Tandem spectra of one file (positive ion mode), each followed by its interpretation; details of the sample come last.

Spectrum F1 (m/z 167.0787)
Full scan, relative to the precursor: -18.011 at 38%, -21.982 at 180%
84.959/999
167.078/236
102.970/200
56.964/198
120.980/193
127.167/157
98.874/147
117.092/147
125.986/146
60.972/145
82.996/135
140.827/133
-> Reads as inorganic or metal-containing ion. RT 541 s. CE 35.

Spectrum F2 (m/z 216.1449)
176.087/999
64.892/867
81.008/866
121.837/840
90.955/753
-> Ion formula probably C8H18N5O2+. This scan alone may not settle the call. Some main peaks are unassigned, so the spectrum may be mixed. RT 541 s. CE 35.

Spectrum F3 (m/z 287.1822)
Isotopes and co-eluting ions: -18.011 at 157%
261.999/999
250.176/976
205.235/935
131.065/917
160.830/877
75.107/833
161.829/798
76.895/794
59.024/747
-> Ion formula C11H23N6O3+; adduct and structure open. This scan alone may not settle the call. Some main peaks are unassigned, so the spectrum may be mixed. RT 542 s. CE 35.

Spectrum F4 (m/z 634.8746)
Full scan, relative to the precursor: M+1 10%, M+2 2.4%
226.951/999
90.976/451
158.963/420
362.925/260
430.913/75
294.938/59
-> Reads as inorganic or metal-containing ion. RT 542 s. CE 35.

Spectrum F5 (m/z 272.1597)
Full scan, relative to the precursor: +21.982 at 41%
70.065/999 = C4H8N+
127.086/350 = C6H11N2O+
215.138/225 = C10H19N2O3+ (loss of C2H3NO)
155.081/153 = C7H11N2O2+
96.026/114
152.923/114
62.025/102
-> [M+H]+ of C12H21N3O4; a weak lead is Gly-Pro-Val, CC(C)C(NC(=O)C1CCCN1C(=O)CN)C(=O)O or something close to it. RT 542 s. CE 35.
Candidates for C12H21N3O4 [M+H]+, with the chance of each: 65% Gly-Pro-Val, CC(C)C(NC(=O)C1CCCN1C(=O)CN)C(=O)O; 35% not listed

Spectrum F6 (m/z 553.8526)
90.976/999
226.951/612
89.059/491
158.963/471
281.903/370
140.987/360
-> Reads as inorganic or metal-containing ion. RT 544 s. CE 35.

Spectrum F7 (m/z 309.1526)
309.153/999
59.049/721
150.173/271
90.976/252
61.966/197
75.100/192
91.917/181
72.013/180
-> Ion formula probably C12H22N4NaO4+. This scan alone may not settle the call. The spectrum may be mixed. RT 544 s. CE 35.

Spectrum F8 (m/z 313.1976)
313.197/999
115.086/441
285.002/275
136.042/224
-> Ion formula C13H25N6O3+; adduct and structure open. This scan alone may not settle the call. RT 545 s. CE 35.

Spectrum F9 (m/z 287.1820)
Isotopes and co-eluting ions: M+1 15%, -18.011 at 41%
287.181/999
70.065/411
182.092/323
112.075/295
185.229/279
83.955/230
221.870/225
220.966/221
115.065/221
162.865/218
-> Ion formula C11H23N6O3+; adduct and structure open. This scan alone may not settle the call. RT 545 s. CE 35.

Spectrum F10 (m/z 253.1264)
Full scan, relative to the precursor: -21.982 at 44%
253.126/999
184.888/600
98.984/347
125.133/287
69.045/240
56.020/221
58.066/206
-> Ion formula C9H18N4NaO3+; adduct and structure open. Another ion of the same compound would help confirm this. RT 545 s. CE 35.

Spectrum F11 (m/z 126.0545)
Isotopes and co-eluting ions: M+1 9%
126.054/999 = C6H8NO2+ precursor
84.959/176
56.964/125
80.049/110 = C5H6N+ (loss of CH2O2)
53.038/97 = C4H5+ (loss of C2H3NO2)
81.033/92 = C5H5O+ (loss of CH3NO)
108.044/88 = C6H6NO+ (loss of H2O)
71.012/78 = C3H3O2+ (loss of C3H5N)
102.970/50
55.054/43 = C4H7+ (loss of C2HNO2)
56.049/42 = C3H6N+ (loss of C3H2O2)
70.065/38 = C4H8N+ (loss of C2O2)
54.034/27 = C3H4N+ (loss of C3H4O2)
120.980/26
57.033/22 = C3H5O+ (loss of C3H3NO)
72.921/22
56.966/21
-> Likely formula C6H7NO2 ([M+H]+, ion C6H8NO2+). RT 545 s. CE 35.
Candidates for C6H7NO2 [M+H]+, with the chance of each: 7% 7-methyl-4H-1,4-oxazepin-5-one, CC1=CC(=O)NC=CO1; 6% 2-methyl-4H-1,4-oxazepin-5-one, CC1=CNC(=O)C=CO1; 4% Cc1occc(=O)c1N (in silico); 3% 2-methyl-1,4-oxazepin-6-ol, CC1=CN=CC(O)=CO1; 3% Cc1c(N)occc1=O (in silico); 77% not listed

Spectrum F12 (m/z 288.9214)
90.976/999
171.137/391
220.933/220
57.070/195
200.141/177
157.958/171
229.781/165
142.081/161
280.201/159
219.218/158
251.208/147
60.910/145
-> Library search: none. No confident formula. RT 547 s. CE 35.

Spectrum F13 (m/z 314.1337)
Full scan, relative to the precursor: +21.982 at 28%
116.070/999 = C5H10NO2+
114.054/952 = C5H8NO2+
70.065/917 = C4H8N+
184.171/431
159.967/417
86.060/394 = C4H8NO+
104.887/391
70.035/381
110.152/372
203.259/368
-> Ion formula probably C13H20N3O6+. RT 547 s. CE 35.
Candidates, with the chance of each: 6% Asp-Thr-Pro, CC(O)C(NC(=O)C(N)CC(=O)O)C(=O)N1CCCC1C(=O)O as [M+H-H2O]+; 5% C=C(NC(=O)CCC(N)C(=O)O)C(=O)N1CCCC1C(=O)O as [M+H]+ (in silico); 3% CC=C(N)C(=O)NC(CC(=O)O)C(=O)N1CCCC1C(=O)O as [M+H]+ (in silico); 86% not listed

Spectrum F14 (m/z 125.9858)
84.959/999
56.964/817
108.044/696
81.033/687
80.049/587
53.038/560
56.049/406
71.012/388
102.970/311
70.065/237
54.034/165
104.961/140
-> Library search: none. No confident formula. The spectrum may be mixed. RT 547 s. CE 35.

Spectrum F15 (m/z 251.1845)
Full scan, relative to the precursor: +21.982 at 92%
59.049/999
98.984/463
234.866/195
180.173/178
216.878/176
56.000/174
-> Ion formula probably C12H27O5+. RT 548 s. CE 35.

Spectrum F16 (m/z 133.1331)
72.080/999 = C4H10N+ (loss of C2H7NO)
70.065/53 = C4H8N+ (loss of C2H9NO)
57.057/41
-> Likely formula C6H16N2O ([M+H]+, ion C6H17N2O+). Class: Organonitrogen compounds. RT 548 s. CE 35.
Candidates for C6H16N2O [M+H]+, with the chance of each: 6% 2-(dimethylamino)-N,N-dimethylethanamine oxide, CN(C)CC[N+](C)(C)[O-] (in silico); 5% 2-[2-(dimethylamino)ethoxy]ethanamine, CN(C)CCOCCN; 89% not listed

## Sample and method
Species: Homo sapiens
Acquired on: Obitrap ID-X Tribrid
Material: tibial bone
Time: 2-10 days (fresh, pre-placement)
Decomposition stage: Fresh
Method: HILIC, positive ESI, metabolomics
Clinical group: deceased body donor
Project: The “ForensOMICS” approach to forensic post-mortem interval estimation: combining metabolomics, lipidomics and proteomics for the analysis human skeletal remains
